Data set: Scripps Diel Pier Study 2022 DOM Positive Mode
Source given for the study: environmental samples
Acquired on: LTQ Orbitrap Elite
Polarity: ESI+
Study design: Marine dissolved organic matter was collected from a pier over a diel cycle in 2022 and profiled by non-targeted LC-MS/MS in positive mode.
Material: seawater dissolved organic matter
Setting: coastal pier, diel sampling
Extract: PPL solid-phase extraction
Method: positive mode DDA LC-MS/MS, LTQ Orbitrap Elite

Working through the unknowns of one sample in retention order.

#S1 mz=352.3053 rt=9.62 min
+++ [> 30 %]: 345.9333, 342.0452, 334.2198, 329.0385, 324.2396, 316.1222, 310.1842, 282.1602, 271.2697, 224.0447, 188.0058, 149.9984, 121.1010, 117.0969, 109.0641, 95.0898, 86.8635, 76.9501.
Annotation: Ion formula C18H42NO5+; adduct and structure open. Another ion of the same compound would help confirm this.

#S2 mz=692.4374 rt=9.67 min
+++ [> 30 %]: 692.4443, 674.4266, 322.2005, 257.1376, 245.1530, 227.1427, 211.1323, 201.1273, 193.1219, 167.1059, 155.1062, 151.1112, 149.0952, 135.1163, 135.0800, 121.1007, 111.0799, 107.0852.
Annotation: By mass alone: 155.1062 C9H15O2+, 151.1112 C10H15O+, 149.0952 C10H13O+, 135.1163 C10H15+, 135.0800 C9H11O+, 121.1007 C9H13+, 111.0799 C7H11O+, 107.0852 C8H11+. Formula: undetermined. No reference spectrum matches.

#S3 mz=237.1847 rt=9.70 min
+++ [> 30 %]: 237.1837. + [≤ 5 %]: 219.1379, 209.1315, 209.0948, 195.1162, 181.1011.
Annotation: Tentative composition C15H25O2+. The call may need more than this one scan.

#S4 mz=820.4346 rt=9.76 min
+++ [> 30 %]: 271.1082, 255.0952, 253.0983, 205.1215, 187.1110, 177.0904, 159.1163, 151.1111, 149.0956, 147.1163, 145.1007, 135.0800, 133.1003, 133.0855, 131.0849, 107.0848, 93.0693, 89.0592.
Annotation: By mass alone: 159.1163 C12H15+, 151.1111 C10H15O+, 149.0956 C10H13O+, 147.1163 C11H15+, 145.1007 C11H13+, 135.0800 C9H11O+, 133.1003 C10H13+, 133.0855 C6H13O3+, 131.0849 C10H11+, 107.0848 C8H11+, 93.0693 C7H9+, 89.0592 C4H9O2+. Possible markers: 133.0855 (polyethylene glycol unit), 89.0592 (polyethylene glycol unit). Formula: undetermined. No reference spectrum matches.

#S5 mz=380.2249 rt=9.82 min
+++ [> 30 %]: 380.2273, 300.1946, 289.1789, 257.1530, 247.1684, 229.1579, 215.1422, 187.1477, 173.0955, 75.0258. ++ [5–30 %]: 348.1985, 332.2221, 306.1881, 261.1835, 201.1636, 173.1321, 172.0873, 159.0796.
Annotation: Neutral losses: CH4O to 348.1985. Ranked ion formulas (unconfirmed): C21H34NO3S+, score 0.89. If right, neutral C21H33NO3S, [M+H]+. If C21H34NO3S+: fragment formulas: 348.1985 C20H30NO2S+, 306.1881 C18H28NOS+, 300.1946 C19H26NO2+, 289.1789 C18H25O3+, 261.1835 C17H25O2+, 257.1530 C17H21O2+, 247.1684 C16H23O2+, 229.1579 C16H21O+, 215.1422 C15H19O+, 201.1636 C15H21+, 187.1477 C14H19+, 173.1321 C13H17+, 173.0955 C12H13O+, 159.0796 C11H11O+, 75.0258 C3H7S+. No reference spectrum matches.

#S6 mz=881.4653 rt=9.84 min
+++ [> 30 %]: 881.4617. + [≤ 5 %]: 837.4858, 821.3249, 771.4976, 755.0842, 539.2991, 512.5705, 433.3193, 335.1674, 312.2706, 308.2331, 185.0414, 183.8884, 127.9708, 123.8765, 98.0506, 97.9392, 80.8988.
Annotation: Ion formula C47H70NaO14+; adduct and structure open. Another ion of the same compound would help confirm this.

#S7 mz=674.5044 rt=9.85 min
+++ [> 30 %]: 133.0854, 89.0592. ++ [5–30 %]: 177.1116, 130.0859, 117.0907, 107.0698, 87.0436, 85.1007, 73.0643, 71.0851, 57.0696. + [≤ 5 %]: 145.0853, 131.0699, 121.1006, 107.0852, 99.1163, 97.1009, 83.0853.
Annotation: Tentatively CCCCCCCCCCCOCCOCCOCCOCCOCCOCCOCCOCCOCCOCCOCCO or a related isomer (C33H68O12, [M+NH4]+). Class: Organooxygen compounds.
Candidates for C33H68O12 [M+NH4]+, with the chance of each: CCCCCCCCCCCOCCOCCOCCOCCOCCOCCOCCOCCOCCOCCOCCO: 0.64; other: 0.36
Fragment ions: 57.0696: C4H9+; 71.0851: C5H11+; 73.0643: C4H9O+; 85.1007: C6H13+; 87.0436: C4H7O2+; 89.0592: C4H9O2+; 99.1163: C7H15+; 107.0698: C4H11O3+; 117.0907: C6H13O2+; 133.0854: C6H13O3+; 145.0853: C7H13O3+; 177.1116: C8H17O4+

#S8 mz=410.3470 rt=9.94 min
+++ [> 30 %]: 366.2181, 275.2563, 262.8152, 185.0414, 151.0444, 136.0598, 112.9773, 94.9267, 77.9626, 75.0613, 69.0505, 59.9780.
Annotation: Ion formula C21H48NO6+; adduct and structure open. A better scan would help confirm this.

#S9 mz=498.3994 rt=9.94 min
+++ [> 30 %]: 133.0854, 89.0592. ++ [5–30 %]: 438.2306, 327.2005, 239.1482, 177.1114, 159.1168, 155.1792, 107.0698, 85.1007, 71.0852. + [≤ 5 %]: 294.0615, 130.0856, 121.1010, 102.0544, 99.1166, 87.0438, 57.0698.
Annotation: Tentatively CCCCCCCCCCCOCCOCCOCCOCCOCCOCCOCCO or a related isomer (C25H52O8, [M+NH4]+). Class: Organooxygen compounds.
Candidates for C25H52O8 [M+NH4]+, with the chance of each: CCCCCCCCCCCOCCOCCOCCOCCOCCOCCOCCO: 0.52; other: 0.48
Fragment ions: 57.0698: C4H9+; 71.0852: C5H11+; 85.1007: C6H13+; 87.0438: C4H7O2+; 89.0592: C4H9O2+; 99.1166: C7H15+; 107.0698: C4H11O3+; 121.1010: C9H13+; 133.0854: C6H13O3+; 155.1792: C11H23+; 159.1168: C12H15+; 177.1114: C8H17O4+; 239.1482: C10H23O6+; 327.2005: C14H31O8+

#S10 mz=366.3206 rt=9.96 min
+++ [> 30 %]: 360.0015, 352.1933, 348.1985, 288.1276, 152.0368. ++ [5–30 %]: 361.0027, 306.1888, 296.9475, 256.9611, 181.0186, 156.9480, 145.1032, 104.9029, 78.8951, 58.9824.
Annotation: Ion formula C19H44NO5+; adduct and structure open. A better scan would help confirm this.

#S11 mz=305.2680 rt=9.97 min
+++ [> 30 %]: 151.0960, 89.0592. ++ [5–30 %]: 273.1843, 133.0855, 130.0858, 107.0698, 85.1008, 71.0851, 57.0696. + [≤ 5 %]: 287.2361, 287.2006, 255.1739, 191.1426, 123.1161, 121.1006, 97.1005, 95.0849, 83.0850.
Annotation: Tentatively 2-[2-(2-undecoxyethoxy)ethoxy]ethanol, CCCCCCCCCCCOCCOCCOCCO or a related isomer (C17H36O4, [M+H]+). Class: Organooxygen compounds.
Candidates for C17H36O4 [M+H]+, with the chance of each: 2-[2-(2-undecoxyethoxy)ethoxy]ethanol, CCCCCCCCCCCOCCOCCOCCO: 0.69; 2-[2-[2-(2-methyldecoxy)ethoxy]ethoxy]ethanol, CCCCCCCCC(C)COCCOCCOCCO: 0.04; other: 0.27
Fragment ions: 57.0696: C4H9+; 71.0851: C5H11+; 85.1008: C6H13+; 107.0698: C4H11O3+; 151.0960: C6H15O4+

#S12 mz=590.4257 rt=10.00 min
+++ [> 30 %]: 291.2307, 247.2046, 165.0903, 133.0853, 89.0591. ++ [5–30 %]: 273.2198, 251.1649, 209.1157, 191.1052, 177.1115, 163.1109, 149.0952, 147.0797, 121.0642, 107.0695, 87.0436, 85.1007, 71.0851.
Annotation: Tentatively CCCCCCCCCc1ccc(OCCOCCOCCOCCOCCOCCOCCOCCO)cc1 or a related isomer (C31H56O9, [M+NH4]+). Class: Phenol ethers.
Candidates for C31H56O9 [M+NH4]+, with the chance of each: CCCCCCCCCc1ccc(OCCOCCOCCOCCOCCOCCOCCOCCO)cc1: 0.30; CCCCCCC(C)(C)c1ccc(OCCOCCOCCOCCOCCOCCOCCOCCO)cc1: 0.20; other: 0.50
Fragment ions: 71.0851: C5H11+; 85.1007: C6H13+; 87.0436: C4H7O2+; 107.0695: C4H11O3+; 121.0642: C8H9O+; 147.0797: C10H11O+; 149.0952: C10H13O+; 163.1109: C11H15O+; 165.0903: C10H13O2+; 191.1052: C12H15O2+; 209.1157: C12H17O3+; 247.2046: C17H27O+; 273.2198: C19H29O+; 291.2307: C19H31O2+

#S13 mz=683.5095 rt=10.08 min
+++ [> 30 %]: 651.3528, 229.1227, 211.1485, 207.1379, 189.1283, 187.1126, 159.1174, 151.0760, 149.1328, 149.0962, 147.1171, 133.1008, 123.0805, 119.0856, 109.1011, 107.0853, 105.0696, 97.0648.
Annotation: Tentative composition C39H71O9+.
Fragment ions: 97.0648: C6H9O+; 105.0696: C8H9+; 107.0853: C8H11+; 109.1011: C8H13+; 119.0856: C9H11+; 123.0805: C8H11O+; 133.1008: C10H13+; 147.1171: C11H15+; 149.0962: C10H13O+; 149.1328: C11H17+; 207.1379: C13H19O2+

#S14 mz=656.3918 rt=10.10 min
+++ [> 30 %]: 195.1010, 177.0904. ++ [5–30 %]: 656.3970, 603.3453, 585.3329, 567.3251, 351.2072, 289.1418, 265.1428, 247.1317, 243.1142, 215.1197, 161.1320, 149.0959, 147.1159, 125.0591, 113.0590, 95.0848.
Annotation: By mass alone: 161.1320 C12H17+, 149.0959 C10H13O+, 147.1159 C11H15+, 125.0591 C7H9O2+, 113.0590 C6H9O2+, 95.0848 C7H11+. Formula: undetermined. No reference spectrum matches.

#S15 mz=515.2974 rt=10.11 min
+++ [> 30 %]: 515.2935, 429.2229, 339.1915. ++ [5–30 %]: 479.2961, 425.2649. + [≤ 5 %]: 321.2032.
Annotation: Ion C28H44NaO7+, likely [M+Na]+ of C28H44O7; structure open.
Fragment ions: 339.1915: C20H28NaO3+; 425.2649: C25H38NaO4+ (C3H6O3 lost); 429.2229: C23H34NaO6+ (C5H10O lost); 515.2935: precursor

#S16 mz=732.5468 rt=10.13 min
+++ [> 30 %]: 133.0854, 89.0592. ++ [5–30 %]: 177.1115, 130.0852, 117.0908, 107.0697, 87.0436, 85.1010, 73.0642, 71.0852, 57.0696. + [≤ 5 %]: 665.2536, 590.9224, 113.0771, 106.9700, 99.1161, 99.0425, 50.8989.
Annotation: Tentatively CCCCCCCCCCCCOCCOCCOCCOCCOCCOCCOCCOCCOCCOCCOCCOCCO or a related isomer (C36H74O13, [M+NH4]+). Class: Organooxygen compounds.
Candidates for C36H74O13 [M+NH4]+, with the chance of each: CCCCCCCCCCCCOCCOCCOCCOCCOCCOCCOCCOCCOCCOCCOCCOCCO: 0.32; other: 0.68
Fragment ions: 57.0696: C4H9+; 71.0852: C5H11+; 73.0642: C4H9O+; 85.1010: C6H13+; 87.0436: C4H7O2+; 89.0592: C4H9O2+; 107.0697: C4H11O3+; 117.0908: C6H13O2+; 133.0854: C6H13O3+; 177.1115: C8H17O4+

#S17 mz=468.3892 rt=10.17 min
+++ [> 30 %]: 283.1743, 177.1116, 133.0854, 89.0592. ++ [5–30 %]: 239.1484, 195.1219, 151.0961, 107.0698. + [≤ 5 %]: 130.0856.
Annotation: Ion C24H54NO7+, likely [M+NH4]+ of C24H50O7; structure open. Class: Organooxygen compounds.
Candidates for C24H50O7 [M+NH4]+, with the chance of each: Hexaethylene glycol monododecyl ether, CCCCCCCCCCCCOCCOCCOCCOCCOCCOCCO: 0.21; CCCCCCCCCCC(C)OCCOCCOCCOCCOCCOCCO (in silico): 0.05; other: 0.74
Fragment ions: 107.0698: C4H11O3+; 151.0961: C6H15O4+; 195.1219: C8H19O5+; 239.1484: C10H23O6+; 283.1743: C12H27O7+

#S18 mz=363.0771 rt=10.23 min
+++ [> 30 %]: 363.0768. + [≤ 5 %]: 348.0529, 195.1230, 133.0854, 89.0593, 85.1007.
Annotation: By mass alone: 133.0854 C6H13O3+, 89.0593 C4H9O2+, 85.1007 C6H13+. Possible markers: 133.0854 (polyethylene glycol unit), 89.0593 (polyethylene glycol unit). Ranked ion formulas (unconfirmed): C10H19O14+, score 0.34. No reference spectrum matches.

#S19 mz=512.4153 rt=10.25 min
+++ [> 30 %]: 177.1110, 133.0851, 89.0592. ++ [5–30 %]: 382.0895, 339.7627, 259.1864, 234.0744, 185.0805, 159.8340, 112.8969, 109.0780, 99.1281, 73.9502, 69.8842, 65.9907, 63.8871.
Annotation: Tentative composition C26H58NO8+.
Candidates for C26H54O8 [M+NH4]+, with the chance of each: Dodecylheptaglycol, CCCCCCCCCCCCOCCOCCOCCOCCOCCOCCOCCO: 0.26; other: 0.74
Fragment ions: 89.0592: C4H9O2+; 133.0851: C6H13O3+; 177.1110: C8H17O4+; 185.0805: C9H13O4+

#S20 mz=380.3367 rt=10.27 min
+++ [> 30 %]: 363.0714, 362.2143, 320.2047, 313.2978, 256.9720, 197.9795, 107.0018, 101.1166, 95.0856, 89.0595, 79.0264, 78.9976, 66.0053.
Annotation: Tentative composition C20H46NO5+. A better scan would help confirm this.

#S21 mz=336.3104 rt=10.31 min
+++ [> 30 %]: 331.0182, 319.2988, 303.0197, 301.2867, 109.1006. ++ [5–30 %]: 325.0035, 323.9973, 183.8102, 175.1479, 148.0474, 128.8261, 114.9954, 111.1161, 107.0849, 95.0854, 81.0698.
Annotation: Tentative composition C18H42NO4+. A better scan would help confirm this.

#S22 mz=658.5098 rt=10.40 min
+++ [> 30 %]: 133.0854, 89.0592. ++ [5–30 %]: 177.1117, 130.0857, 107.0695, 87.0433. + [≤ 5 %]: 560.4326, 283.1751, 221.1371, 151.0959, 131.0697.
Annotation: Ion C33H72NO11+, likely [M+NH4]+ of C33H68O11; structure open. Class: Organooxygen compounds.
Candidates for C33H68O11 [M+NH4]+, with the chance of each: C13-Alcohol-10-ethoxylate, CCCCCCCCCCCCCOCCOCCOCCOCCOCCOCCOCCOCCOCCOCCO: 0.23; CCCCCCCCCCCC(C)OCCOCCOCCOCCOCCOCCOCCOCCOCCOCCO: 0.20; CC(C)CCCCCCCCCCOCCOCCOCCOCCOCCOCCOCCOCCOCCOCCO: 0.05; other: 0.52
Fragment ions: 87.0433: C4H7O2+; 89.0592: C4H9O2+; 107.0695: C4H11O3+; 131.0697: C6H11O3+; 133.0854: C6H13O3+; 177.1117: C8H17O4+

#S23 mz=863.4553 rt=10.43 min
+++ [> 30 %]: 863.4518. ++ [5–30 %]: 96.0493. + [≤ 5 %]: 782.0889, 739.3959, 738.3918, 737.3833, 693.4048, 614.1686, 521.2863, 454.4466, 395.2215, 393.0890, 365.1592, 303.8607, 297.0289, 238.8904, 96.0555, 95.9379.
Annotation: Ion formula C47H68NaO13+; adduct and structure open. Another ion of the same compound would help confirm this.

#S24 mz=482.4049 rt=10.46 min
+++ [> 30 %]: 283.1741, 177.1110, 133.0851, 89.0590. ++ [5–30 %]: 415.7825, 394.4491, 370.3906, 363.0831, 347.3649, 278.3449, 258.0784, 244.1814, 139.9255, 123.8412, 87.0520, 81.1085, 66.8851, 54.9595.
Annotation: Ion C25H56NO7+, likely [M+NH4]+ of C25H52O7; structure open. Class: Organooxygen compounds. A better scan would help confirm this.
Candidates for C25H52O7 [M+NH4]+, with the chance of each: CCCCCCCCCCCCCOCCOCCOCCOCCOCCOCCO: 0.22; CCCCCCCCCCCC(C)OCCOCCOCCOCCOCCOCCO (in silico): 0.06; other: 0.72
Fragment ions: 244.1814: C17H24O+•; 283.1741: C12H27O7+

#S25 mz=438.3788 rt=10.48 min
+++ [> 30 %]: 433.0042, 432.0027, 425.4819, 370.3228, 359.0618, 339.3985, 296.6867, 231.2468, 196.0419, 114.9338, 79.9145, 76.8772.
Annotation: Ion formula C23H52NO6+; adduct and structure open. A better scan would help confirm this.
